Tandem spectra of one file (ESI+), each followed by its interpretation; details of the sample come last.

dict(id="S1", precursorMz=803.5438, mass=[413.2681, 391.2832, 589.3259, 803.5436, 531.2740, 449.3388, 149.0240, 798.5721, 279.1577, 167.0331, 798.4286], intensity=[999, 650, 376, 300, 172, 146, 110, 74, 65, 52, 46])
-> Best ion formula, uncertain: C48H76NaO8+. Class: Benzene and substituted derivatives. Confidence 0.87. RT = 3.5 min

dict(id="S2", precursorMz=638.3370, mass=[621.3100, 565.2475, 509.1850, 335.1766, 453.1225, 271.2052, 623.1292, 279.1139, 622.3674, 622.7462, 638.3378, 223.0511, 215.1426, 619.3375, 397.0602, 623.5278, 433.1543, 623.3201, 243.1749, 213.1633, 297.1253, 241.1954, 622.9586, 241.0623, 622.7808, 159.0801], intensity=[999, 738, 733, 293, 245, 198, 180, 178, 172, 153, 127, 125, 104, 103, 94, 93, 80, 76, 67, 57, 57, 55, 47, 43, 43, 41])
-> Best ion formula, uncertain: C33H54NO7P2+. Confidence 0.59. RT = 4.7 min.
Structure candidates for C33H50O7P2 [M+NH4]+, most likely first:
- CC(C)(C)c1ccc(OP2OCC3(CO2)COP(=O)(Oc2ccc(C(C)(C)C)cc2C(C)(C)C)OC3)c(C(C)(C)C)c1, p=39%
- other, p=61%

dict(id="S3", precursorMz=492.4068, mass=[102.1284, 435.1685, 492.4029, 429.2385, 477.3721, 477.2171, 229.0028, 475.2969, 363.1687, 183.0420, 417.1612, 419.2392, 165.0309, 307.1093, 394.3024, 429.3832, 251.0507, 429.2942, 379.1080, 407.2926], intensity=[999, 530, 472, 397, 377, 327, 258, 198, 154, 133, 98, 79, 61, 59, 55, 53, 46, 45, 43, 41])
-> Best ion formula, uncertain: C30H54NO4+. The call may need more than this one scan. Much of the strong signal is not assigned to this ion. RT = 3.9 min

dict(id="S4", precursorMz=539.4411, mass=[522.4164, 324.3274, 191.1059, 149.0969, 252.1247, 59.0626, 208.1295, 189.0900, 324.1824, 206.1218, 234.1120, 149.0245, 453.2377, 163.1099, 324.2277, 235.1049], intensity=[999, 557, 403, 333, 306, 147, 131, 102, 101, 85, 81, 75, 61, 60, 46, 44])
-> Best ion formula, uncertain: C31H59N2O5+. Confidence 0.56. RT = 5.1 min

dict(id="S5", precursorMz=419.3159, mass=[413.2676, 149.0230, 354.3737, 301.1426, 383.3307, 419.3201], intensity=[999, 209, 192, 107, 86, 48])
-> Composition C26H43O4+; not identified further. This scan alone may not settle the call. Much of the strong signal is not assigned to this ion. RT = 5.0 min

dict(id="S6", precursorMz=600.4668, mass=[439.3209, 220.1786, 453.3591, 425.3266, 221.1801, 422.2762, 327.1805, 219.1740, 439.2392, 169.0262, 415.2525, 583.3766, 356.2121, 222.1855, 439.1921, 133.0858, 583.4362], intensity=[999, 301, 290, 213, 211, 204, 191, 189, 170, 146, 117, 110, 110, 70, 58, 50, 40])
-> Best ion formula, uncertain: C30H66NO10+. The call may need more than this one scan. RT = 3.3 min

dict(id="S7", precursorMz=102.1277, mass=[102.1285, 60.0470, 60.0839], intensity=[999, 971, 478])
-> Best ion formula, uncertain: C6H16N+. Much of the strong signal is not assigned to this ion. RT = 3.3 min

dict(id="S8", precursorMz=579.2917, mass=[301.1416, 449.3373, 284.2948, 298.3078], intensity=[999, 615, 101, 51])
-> Composition C32H44NaO8+; not identified further. This scan alone may not settle the call. Confidence 0.96. RT = 3.3 min

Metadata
This injection: run type: pooled QC
Title: Metabolomics Workbench ST000682 - GNPS - Retinal tissue knockout to study efflux of cholesterol (AGCA1/G1 double KO - TY and LysM cre) - part II
Accession: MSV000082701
